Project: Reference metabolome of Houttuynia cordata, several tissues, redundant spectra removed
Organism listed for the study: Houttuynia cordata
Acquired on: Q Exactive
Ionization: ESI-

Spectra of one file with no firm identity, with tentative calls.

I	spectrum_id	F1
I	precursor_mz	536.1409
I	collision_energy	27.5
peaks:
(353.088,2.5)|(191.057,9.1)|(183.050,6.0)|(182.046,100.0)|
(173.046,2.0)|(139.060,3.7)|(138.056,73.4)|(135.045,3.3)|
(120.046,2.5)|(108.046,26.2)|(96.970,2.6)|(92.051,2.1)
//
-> Fragments with one fitting formula: 138.056 C7H8NO2-, 108.046 C6H6NO-.

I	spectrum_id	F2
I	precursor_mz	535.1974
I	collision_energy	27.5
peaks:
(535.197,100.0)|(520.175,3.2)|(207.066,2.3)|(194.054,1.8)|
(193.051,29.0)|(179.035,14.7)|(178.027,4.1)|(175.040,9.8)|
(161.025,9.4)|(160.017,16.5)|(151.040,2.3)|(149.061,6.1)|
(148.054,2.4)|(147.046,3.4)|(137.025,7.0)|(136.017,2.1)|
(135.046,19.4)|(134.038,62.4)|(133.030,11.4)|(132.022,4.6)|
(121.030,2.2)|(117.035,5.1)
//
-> Tentatively 9-O-Feruloyllariciresinol, COc1cc(C=CC(=O)OCC2C(Cc3ccc(O)c(OC)c3)COC2c2ccc(O)c(OC)c2)ccc1O or a related isomer (C30H32O9, [M-H]-). (p = 0.51).
Ranked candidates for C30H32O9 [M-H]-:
  9-O-Feruloyllariciresinol, COc1cc(C=CC(=O)OCC2C(Cc3ccc(O)c(OC)c3)COC2c2ccc(O)c(OC)c2)ccc1O 0.25
  COc1cc(C=CC(=O)OCC2C(CO)Cc3cc(OC)c(O)cc3C2c2ccc(O)c(OC)c2)ccc1O 0.05
  something else 0.70
Fragment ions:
  117.035 C8H5O-
  133.030 C8H5O2-
  134.038 C8H6O2-•
  135.046 C8H7O2-
  137.025 C7H5O3-
  147.046 C9H7O2-
  149.061 C9H9O2-
  161.025 C9H5O3-
  175.040 C10H7O3-
  179.035 C9H7O4-
  193.051 C10H9O4-
  535.197 precursor

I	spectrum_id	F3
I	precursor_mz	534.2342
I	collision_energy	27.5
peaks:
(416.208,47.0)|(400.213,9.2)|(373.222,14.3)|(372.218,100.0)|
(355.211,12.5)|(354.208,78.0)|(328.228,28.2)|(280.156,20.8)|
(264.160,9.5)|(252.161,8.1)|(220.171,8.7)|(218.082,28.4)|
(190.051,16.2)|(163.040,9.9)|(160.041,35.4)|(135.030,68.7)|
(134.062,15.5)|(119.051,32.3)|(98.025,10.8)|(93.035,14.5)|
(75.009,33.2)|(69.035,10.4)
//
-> Candidate ion formulas, none certain: C27H36NO10-, score 0.78; C28H40NO5S2-, score 0.14. If right, neutral C27H37NO10, [M-H]-. Assuming C27H36NO10-: fragments: 416.208 C23H30NO6-, 400.213 C23H30NO5-, 372.218 C22H30NO4-, 354.208 C22H28NO3-, 328.228 C21H30NO2-, 280.156 C15H22NO4-, 264.160 C15H22NO3-, 252.161 C14H22NO3-, 220.171 C14H22NO-, 218.082 C12H12NO3-, 190.051 C10H8NO3-, 163.040 C9H7O3-, 160.041 C9H6NO2-, 135.030 C4H7O5-, 134.062 C8H8NO-, 119.051 C8H7O-, 98.025 C4H4NO2-, 93.035 C6H5O-, 75.009 C2H3O3-, 69.035 C4H5O-.

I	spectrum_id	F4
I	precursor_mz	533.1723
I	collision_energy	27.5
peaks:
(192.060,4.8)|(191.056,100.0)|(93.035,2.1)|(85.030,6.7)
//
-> Tentative composition C19H33O17-. (p = 0.82).
Fragment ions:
  85.030 C4H5O2-
  191.056 C7H11O6-

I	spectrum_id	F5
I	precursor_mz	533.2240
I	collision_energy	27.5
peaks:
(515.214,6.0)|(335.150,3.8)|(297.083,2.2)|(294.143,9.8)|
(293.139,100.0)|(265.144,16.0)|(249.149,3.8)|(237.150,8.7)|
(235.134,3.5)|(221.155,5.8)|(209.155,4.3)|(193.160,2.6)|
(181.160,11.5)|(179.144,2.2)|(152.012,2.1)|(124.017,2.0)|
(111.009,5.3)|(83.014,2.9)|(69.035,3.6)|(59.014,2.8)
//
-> Likely formula C24H38O13 ([M-H]-, ion C24H37O13-). (p = 0.75).
Fragment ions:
  111.009 C5H3O3-
  181.160 C12H21O-
  209.155 C13H21O2-
  221.155 C14H21O2-
  237.150 C14H21O3-
  265.144 C15H21O4-
  293.139 C16H21O5-
  515.214 C24H35O12- (H2O lost)

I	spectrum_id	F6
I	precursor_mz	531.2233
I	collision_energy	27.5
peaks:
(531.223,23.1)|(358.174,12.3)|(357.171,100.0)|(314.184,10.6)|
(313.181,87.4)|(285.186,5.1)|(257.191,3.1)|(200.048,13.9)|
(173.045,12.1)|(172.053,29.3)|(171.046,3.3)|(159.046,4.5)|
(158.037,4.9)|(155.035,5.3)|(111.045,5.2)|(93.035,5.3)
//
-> Tentative composition C28H35O10-. (p = 0.79).
Fragment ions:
  93.035 C6H5O-
  111.045 C6H7O2-
  155.035 C7H7O4-
  159.046 C10H7O2-
  172.053 C11H8O2-•
  173.045 C7H9O5-
  200.048 C12H8O3-•
  285.186 C19H25O2-
  313.181 C20H25O3-
  357.171 C21H25O5- (C7H10O5 lost)
  531.223 precursor

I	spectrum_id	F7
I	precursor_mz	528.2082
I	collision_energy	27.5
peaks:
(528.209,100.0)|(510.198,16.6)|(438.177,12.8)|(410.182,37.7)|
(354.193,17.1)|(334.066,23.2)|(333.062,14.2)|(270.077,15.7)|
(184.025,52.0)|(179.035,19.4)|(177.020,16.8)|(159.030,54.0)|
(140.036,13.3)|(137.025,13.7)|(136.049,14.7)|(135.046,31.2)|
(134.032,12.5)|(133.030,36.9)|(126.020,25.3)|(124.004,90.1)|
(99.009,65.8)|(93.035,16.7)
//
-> Losses from the precursor: H2O to 510.198. Fragments with one fitting formula: 159.030 C6H7O5-, 140.036 C6H6NO3-, 126.020 C5H4NO3-, 99.009 C4H3O3-, 93.035 C6H5O-.

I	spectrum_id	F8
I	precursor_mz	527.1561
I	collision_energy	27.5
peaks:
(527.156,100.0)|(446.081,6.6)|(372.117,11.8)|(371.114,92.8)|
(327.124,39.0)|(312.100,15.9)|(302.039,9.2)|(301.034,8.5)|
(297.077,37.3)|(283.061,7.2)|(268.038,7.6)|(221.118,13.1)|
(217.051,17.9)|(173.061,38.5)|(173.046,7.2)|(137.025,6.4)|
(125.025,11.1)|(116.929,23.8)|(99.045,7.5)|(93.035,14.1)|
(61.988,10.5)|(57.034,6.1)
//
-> Fragments with one fitting formula: 125.025 C6H5O3-, 99.045 C5H7O2-, 93.035 C6H5O-, 57.034 C3H5O-. Candidate ion formulas, none certain: C28H23N4O7-, score 0.10.

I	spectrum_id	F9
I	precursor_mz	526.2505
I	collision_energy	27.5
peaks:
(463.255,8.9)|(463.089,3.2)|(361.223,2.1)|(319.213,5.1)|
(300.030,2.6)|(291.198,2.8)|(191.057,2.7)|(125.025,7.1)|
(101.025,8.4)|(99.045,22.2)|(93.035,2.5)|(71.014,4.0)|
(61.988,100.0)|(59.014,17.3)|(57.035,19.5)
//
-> Candidate ion formulas, none certain: C22H40NO13-, score 0.90. Assuming C22H40NO13-: fragments: 319.213 C16H31O6-, 125.025 C6H5O3-, 101.025 C4H5O3-, 99.045 C5H7O2-, 71.014 C3H3O2-, 59.014 C2H3O2-, 57.035 C3H5O-.

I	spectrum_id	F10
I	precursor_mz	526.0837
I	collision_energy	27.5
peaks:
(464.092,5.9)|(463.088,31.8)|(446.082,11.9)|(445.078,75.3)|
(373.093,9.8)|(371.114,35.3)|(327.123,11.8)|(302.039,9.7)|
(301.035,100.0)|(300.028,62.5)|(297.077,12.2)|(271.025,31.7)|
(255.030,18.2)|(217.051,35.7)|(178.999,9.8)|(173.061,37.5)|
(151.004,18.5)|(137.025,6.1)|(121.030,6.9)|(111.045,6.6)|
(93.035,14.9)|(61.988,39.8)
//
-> Fragments with one fitting formula: 111.045 C6H7O2-, 93.035 C6H5O-.

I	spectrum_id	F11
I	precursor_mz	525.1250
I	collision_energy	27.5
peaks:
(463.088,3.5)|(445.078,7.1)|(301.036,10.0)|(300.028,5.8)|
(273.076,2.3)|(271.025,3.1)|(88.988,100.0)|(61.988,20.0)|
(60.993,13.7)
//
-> Tentative composition C23H25O14-. (p = 0.58).
Fragment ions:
  60.993 CHO3-
  88.988 C2HO4-
  301.036 C15H9O7-
  445.078 C21H17O11- (C2H8O3 lost)

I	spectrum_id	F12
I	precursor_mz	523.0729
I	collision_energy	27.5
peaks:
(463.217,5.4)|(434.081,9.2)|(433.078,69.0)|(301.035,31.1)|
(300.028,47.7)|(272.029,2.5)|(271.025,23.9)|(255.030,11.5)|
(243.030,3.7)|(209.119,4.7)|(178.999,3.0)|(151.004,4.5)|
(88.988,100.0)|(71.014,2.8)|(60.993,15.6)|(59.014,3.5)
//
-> Tentative composition C22H19O15-. (p = 0.61).
Fragment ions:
  60.993 CHO3-
  88.988 C2HO4-
  300.028 C15H8O7-•
  301.035 C15H9O7-
  433.078 C20H17O11- (C2H2O4 lost)

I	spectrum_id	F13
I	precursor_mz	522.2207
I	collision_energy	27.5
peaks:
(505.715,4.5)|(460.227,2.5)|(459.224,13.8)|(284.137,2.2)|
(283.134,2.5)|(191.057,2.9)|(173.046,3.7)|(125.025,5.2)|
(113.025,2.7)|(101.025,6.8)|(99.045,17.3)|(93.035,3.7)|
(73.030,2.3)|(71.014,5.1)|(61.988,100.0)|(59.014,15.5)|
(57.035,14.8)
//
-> Fragments with one fitting formula: 125.025 C6H5O3-, 101.025 C4H5O3-, 99.045 C5H7O2-, 71.014 C3H3O2-, 59.014 C2H3O2-, 57.035 C3H5O-.

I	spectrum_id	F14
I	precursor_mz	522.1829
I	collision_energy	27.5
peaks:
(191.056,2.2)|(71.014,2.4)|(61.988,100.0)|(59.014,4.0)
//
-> Candidate ion formulas, none certain: C21H32NO14-, score 0.84; C22H36NO9S2-, score 0.10.

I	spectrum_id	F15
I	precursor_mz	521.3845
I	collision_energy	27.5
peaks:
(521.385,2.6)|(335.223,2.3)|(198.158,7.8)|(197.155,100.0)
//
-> Likely formula C31H54O6 ([M-H]-, ion C31H53O6-). (p = 0.71).
Fragment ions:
  197.155 C12H21O2-
  521.385 precursor

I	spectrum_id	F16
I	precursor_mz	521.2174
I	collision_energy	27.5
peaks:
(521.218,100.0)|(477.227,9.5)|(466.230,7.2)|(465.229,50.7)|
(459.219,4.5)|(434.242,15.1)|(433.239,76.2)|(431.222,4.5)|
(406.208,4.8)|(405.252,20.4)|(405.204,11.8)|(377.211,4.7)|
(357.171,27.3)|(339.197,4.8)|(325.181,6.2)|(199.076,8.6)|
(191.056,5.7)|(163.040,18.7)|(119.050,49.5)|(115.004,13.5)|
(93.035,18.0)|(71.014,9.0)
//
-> Tentative composition C30H33O8-. (p = 0.83).
Ranked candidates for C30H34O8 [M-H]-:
  Zizhine J, CC(=CCCC(CO)CCCC1=CC(c2cc(O)ccc2O)OC1=O)COC(=O)C=Cc1ccc(O)cc1 0.19
  something else 0.81
Fragment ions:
  71.014 C3H3O2-
  93.035 C6H5O-
  115.004 C4H3O4-
  119.050 C8H7O-
  163.040 C9H7O3-
  191.056 C7H11O6-
  199.076 C13H11O2-
  325.181 C21H25O3- (C9H8O5 lost)
  339.197 C22H27O3- (C8H6O5 lost)
  357.171 C21H25O5- (C9H8O3 lost)
  377.211 C25H29O3- (C5H4O5 lost)
  431.222 C28H31O4- (C2H2O4 lost)
  433.239 C28H33O4- (C2O4 lost)
  459.219 C29H31O5- (CH2O3 lost)
  465.229 C28H33O6- (C2O2 lost)
  521.218 precursor

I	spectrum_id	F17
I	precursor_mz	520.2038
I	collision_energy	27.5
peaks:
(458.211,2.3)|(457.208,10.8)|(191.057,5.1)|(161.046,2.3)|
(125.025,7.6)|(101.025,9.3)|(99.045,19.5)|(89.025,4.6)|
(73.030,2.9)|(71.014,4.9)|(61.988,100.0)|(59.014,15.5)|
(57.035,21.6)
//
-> Candidate ion formulas, none certain: C22H34NO13-, score 0.87. Assuming C22H34NO13-: fragments: 191.057 C7H11O6-, 125.025 C6H5O3-, 101.025 C4H5O3-, 99.045 C5H7O2-, 89.025 C3H5O3-, 71.014 C3H3O2-, 59.014 C2H3O2-, 57.035 C3H5O-.

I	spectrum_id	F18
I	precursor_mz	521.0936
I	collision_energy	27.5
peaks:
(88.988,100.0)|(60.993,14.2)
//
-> Tentative composition C23H21O14-. (p = 0.52).
Fragment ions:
  60.993 CHO3-
  88.988 C2HO4-

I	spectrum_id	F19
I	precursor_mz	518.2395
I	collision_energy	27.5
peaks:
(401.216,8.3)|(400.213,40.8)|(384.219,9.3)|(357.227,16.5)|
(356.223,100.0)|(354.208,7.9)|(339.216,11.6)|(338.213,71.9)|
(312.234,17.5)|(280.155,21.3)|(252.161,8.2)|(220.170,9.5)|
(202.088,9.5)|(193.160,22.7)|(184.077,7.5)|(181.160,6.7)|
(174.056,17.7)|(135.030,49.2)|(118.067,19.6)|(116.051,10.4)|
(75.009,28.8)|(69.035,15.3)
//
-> Tentative composition C27H36NO9-. (p = 0.59).
Fragment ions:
  69.035 C4H5O-
  75.009 C2H3O3-
  116.051 C8H6N-
  118.067 C8H8N-
  135.030 C4H7O5-
  174.056 C10H8NO2-
  181.160 C12H21O-
  184.077 C12H10NO-
  193.160 C13H21O-
  202.088 C12H12NO2-
  220.170 C14H22NO-
  252.161 C14H22NO3-
  280.155 C15H22NO4-
  312.234 C21H30NO-
  338.213 C22H28NO2- (C5H8O7 lost)
  354.208 C22H28NO3- (C5H8O6 lost)
  356.223 C22H30NO3- (C5H6O6 lost)
  384.219 C23H30NO4- (C4H6O5 lost)
  400.213 C23H30NO5- (C4H6O4 lost)

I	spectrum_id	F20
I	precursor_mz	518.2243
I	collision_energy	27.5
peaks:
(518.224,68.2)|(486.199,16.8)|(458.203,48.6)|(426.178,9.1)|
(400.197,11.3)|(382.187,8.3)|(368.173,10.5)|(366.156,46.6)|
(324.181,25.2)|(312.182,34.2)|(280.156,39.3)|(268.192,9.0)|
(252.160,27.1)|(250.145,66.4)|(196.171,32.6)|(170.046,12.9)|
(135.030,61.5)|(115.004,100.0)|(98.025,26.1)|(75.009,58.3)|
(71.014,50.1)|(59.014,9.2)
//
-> Tentative composition C23H36NO12-. (p = 0.73).
Fragment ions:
  59.014 C2H3O2-
  71.014 C3H3O2-
  75.009 C2H3O3-
  98.025 C4H4NO2-
  115.004 C4H3O4-
  135.030 C4H7O5-
  170.046 C7H8NO4-
  196.171 C12H22NO-
  250.145 C14H20NO3-
  252.160 C14H22NO3-
  268.192 C15H26NO3-
  280.156 C15H22NO4-
  312.182 C16H26NO5-
  324.181 C17H26NO5- (C6H10O7 lost)
  366.156 C18H24NO7- (C5H12O5 lost)
  368.173 C18H26NO7- (C5H10O5 lost)
  382.187 C19H28NO7- (C4H8O5 lost)
  400.197 C19H30NO8- (C4H6O4 lost)
  426.178 C20H28NO9- (C3H8O3 lost)
  458.203 C21H32NO10- (C2H4O2 lost)
  486.199 C22H32NO11- (CH4O lost)
  518.224 precursor

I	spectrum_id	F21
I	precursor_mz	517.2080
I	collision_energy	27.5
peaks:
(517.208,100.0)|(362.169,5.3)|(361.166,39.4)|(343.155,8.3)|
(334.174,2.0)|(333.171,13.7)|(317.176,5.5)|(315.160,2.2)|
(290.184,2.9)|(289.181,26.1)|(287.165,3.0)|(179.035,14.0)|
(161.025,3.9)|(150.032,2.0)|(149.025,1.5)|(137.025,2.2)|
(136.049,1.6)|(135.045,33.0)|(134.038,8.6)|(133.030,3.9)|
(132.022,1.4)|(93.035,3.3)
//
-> Tentative composition C27H33O10-. (p = 0.57).
Fragment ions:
  93.035 C6H5O-
  133.030 C8H5O2-
  134.038 C8H6O2-•
  135.045 C8H7O2-
  137.025 C7H5O3-
  161.025 C9H5O3-
  179.035 C9H7O4-
  287.165 C18H23O3-
  289.181 C18H25O3-
  315.160 C19H23O4-
  317.176 C19H25O4-
  333.171 C19H25O5- (C8H8O5 lost)
  343.155 C20H23O5- (C7H10O5 lost)
  361.166 C20H25O6- (C7H8O4 lost)
  517.208 precursor

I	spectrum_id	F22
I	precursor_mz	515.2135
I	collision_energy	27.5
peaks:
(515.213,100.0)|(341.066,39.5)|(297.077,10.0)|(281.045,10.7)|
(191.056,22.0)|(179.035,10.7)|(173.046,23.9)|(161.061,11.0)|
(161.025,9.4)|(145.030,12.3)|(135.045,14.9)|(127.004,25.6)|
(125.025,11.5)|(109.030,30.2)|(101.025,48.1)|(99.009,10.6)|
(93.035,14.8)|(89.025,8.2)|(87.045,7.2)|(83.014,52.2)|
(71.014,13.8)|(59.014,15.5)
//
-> Tentative composition C24H35O12-. (p = 0.59).
Fragment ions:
  59.014 C2H3O2-
  71.014 C3H3O2-
  83.014 C4H3O2-
  87.045 C4H7O2-
  89.025 C3H5O3-
  93.035 C6H5O-
  99.009 C4H3O3-
  101.025 C4H5O3-
  109.030 C6H5O2-
  125.025 C6H5O3-
  127.004 C5H3O4-
  135.045 C8H7O2-
  145.030 C9H5O2-
  161.025 C9H5O3-
  161.061 C10H9O2-
  173.046 C7H9O5-
  179.035 C9H7O4-
  191.056 C7H11O6-
  281.045 C16H9O5-
  515.213 precursor
